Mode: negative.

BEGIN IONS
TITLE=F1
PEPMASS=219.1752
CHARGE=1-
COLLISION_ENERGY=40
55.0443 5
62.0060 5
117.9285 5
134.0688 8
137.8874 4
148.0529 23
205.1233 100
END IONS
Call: Ion formula probably C15H23O-. Much of the strong signal is not assigned to this ion. It comes off at 2.6 min.

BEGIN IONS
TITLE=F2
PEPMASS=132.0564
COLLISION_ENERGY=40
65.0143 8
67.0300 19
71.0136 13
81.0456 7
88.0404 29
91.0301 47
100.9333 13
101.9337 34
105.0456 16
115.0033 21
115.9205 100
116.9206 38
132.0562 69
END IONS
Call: Main product ions: 105.0456 C6H5N2-, 91.0301 C5H3N2-, 67.0300 C3H3N2-. Ion formula probably C7H6N3-. Much of the strong signal is not assigned to this ion. The spectrum may be mixed. It comes off at 2.6 min.

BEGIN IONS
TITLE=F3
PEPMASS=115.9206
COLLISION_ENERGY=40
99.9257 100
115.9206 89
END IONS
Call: Likely inorganic or metal-containing ion. This scan alone may not settle the call. (p = 0.78). It comes off at 2.6 min.

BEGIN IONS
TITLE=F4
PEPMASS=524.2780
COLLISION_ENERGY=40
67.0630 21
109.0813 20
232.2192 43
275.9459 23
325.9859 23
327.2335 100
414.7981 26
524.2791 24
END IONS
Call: A weak lead: LPE 22:6, C27H44NO7P, [M-H]-. (p = 0.57). It comes off at 2.6 min.

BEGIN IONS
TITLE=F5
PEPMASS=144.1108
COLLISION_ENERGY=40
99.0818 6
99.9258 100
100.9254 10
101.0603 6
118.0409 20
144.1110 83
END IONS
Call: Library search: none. No formula scored well. It comes off at 2.6 min.

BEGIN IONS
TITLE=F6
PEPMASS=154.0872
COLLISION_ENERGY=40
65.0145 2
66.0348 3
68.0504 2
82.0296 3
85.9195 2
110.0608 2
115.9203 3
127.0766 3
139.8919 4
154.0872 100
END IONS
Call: Fragment formulas: 127.0766 C7H11O2-, 110.0608 C6H8NO-, 82.0296 C4H4NO-, 68.0504 C4H6N-, 66.0348 C4H4N-. Ion formula probably C8H12NO2-. (p = 0.84). It comes off at 2.6 min.
Ranked candidates for C8H13NO2 [M-H]-: 20% 2-isocyano-2-methylhexanoic acid, [C-]#[N+]C(C)(CCCC)C(=O)O; 6% 4-pyrrolidin-1-ylbut-2-enoic acid, O=C(O)C=CCN1CCCC1; 74% other

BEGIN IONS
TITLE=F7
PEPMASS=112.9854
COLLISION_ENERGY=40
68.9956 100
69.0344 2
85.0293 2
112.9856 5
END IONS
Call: [M-H]- of C2HF3O2; a weak lead is Trifluoroacetic acid, O=C(O)C(F)(F)F or something close to it. Class: Carboxylic acids and derivatives. (p = 0.52). It comes off at 2.5 min.
Ranked candidates for C2HF3O2 [M-H]-: 49% Trifluoroacetic acid, O=C(O)C(F)(F)F; 51% other

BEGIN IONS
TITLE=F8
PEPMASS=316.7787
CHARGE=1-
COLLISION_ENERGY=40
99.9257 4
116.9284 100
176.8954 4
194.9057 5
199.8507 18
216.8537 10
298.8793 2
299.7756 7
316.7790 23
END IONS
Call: Likely inorganic or metal-containing ion. (p = 0.80). It comes off at 2.6 min.

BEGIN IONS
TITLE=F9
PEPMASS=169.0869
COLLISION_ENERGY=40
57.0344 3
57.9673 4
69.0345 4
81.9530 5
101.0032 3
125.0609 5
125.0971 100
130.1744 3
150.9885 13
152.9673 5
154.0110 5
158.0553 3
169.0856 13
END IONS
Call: Likely formula C9H14O3 ([M-H]-, ion C9H13O3-). This scan alone may not settle the call. (p = 0.92). It comes off at 2.6 min.
Ranked candidates for C9H14O3 [M-H]-: 11% 1,2,2-trimethyl-4-oxocyclopentane-1-carboxylic acid, CC1(C)CC(=O)CC1(C)C(=O)O; 6% CC(=O)C1CC(C(=O)O)C1(C)C; 3% 2,2-dimethyl-4-oxocyclohexane-1-carboxylic acid, CC1(C)CC(=O)CCC1C(=O)O; 80% other

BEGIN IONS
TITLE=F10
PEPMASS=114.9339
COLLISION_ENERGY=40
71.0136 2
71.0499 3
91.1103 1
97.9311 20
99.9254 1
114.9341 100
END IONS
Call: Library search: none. No formula scored well. The spectrum may be mixed. It comes off at 2.5 min.

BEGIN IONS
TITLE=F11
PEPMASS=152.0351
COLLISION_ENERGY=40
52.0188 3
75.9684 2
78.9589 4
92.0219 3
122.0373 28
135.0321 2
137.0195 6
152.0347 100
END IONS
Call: Likely formula C7H7NO3 ([M-H]-, ion C7H6NO3-). It comes off at 2.6 min.

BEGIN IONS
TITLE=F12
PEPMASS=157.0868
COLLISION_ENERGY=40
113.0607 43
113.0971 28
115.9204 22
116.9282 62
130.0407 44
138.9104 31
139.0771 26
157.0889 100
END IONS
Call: Peaks explained: 113.0971 C7H13O-, 113.0607 C6H9O2-. Composition C8H13O3-; not identified further. The spectrum may be mixed. It comes off at 2.6 min.

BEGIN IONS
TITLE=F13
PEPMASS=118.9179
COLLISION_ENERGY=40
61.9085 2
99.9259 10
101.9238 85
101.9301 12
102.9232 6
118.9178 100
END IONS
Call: Likely inorganic or metal-containing ion. (p = 0.80) The spectrum may be mixed. It comes off at 2.6 min.

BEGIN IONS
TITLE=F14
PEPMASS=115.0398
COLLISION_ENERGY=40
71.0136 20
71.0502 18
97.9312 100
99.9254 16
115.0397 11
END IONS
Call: Fragments: 71.0502 C4H7O-, 71.0136 C3H3O2-. Likely formula C5H8O3 ([M-H]-, ion C5H7O3-). The spectrum may be mixed. It comes off at 2.5 min.

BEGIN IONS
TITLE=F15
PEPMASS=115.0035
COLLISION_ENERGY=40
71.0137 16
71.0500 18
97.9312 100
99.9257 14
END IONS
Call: Composition C4H3O4-; not identified further. The spectrum may be mixed. It comes off at 2.5 min.

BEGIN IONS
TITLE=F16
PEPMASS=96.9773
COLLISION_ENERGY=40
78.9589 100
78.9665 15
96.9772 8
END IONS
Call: Likely inorganic or metal-containing ion. This scan alone may not settle the call. (p = 0.78) The spectrum may be mixed. It comes off at 2.5 min.

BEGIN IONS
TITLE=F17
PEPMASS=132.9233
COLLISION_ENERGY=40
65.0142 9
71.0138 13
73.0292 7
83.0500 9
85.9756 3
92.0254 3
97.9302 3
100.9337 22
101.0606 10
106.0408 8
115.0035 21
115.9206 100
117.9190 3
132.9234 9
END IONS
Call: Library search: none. No formula scored well. The spectrum may be mixed. It comes off at 2.6 min.

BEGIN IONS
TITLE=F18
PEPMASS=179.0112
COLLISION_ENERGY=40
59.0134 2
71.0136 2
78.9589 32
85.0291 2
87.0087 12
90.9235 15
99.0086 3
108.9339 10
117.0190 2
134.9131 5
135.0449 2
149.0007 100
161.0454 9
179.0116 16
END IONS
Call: Fragment formulas: 149.0007 C4H6O4P-, 78.9589 O3P-. Ion formula probably C5H8O5P-. (p = 0.58) The spectrum may be mixed. It comes off at 2.5 min.
Ranked candidates for C5H9O5P [M-H]-: 25% O=P12OCC(CO)(CO1)CO2; 75% other

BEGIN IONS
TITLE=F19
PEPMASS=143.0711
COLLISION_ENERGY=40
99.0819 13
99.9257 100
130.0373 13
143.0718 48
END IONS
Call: Ion formula probably C7H11O3-. The spectrum may be mixed. It comes off at 2.6 min.

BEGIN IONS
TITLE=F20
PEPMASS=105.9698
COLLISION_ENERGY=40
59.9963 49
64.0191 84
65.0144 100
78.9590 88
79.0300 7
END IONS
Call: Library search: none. No formula scored well. Neutral losses: HCN to 78.9590. The spectrum may be mixed. It comes off at 2.6 min.

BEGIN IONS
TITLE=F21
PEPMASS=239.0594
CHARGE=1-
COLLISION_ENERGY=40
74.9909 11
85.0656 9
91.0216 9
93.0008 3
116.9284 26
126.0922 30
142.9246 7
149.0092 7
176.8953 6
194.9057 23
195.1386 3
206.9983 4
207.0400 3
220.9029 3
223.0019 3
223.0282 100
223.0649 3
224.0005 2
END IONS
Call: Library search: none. Tentative formulas, best first: C8H15O6S-, score 0.40. By mass alone: 85.0656 C5H9O-. The spectrum may be mixed. It comes off at 2.6 min.

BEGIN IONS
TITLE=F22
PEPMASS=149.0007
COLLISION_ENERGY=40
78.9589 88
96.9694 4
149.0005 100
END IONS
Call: Peaks explained: 96.9694 H2O4P-, 78.9589 O3P-. Ion formula probably C4H6O4P-. (p = 0.52). It comes off at 2.5 min.
Ranked candidates for C4H7O4P [M-H]-: 21% cyclobuten-1-yl dihydrogen phosphate, O=P(O)(O)OC1=CCC1; 11% buta-1,3-dien-2-yl dihydrogen phosphate, C=CC(=C)OP(=O)(O)O; 4% O=P1(O)OCC=CCO1; 3% but-2-ynyl dihydrogen phosphate, CC#CCOP(=O)(O)O (in silico); 61% other

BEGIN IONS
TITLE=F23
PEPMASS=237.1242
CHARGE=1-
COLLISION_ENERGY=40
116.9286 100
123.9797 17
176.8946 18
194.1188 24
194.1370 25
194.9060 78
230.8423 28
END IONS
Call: Likely formula C12H18N2O3 ([M-H]-, ion C12H17N2O3-). Much of the strong signal is not assigned to this ion. It comes off at 2.6 min.

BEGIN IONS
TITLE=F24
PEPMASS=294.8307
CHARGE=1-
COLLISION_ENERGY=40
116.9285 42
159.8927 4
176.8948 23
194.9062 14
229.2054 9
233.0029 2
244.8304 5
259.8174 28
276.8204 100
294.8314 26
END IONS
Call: Likely inorganic or metal-containing ion. (p = 0.80). It comes off at 2.6 min.

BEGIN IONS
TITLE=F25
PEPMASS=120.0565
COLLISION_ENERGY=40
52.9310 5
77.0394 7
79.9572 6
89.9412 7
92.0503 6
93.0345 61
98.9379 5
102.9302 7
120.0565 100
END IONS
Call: Ion formula probably C6H6N3-. This scan alone may not settle the call. It comes off at 2.6 min.

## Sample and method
Mass spectrometer: Thermo Q Exactive HF-X Orbitrap
Run type: pooled QC
Method: data-dependent MS/MS, negative mode
Sample: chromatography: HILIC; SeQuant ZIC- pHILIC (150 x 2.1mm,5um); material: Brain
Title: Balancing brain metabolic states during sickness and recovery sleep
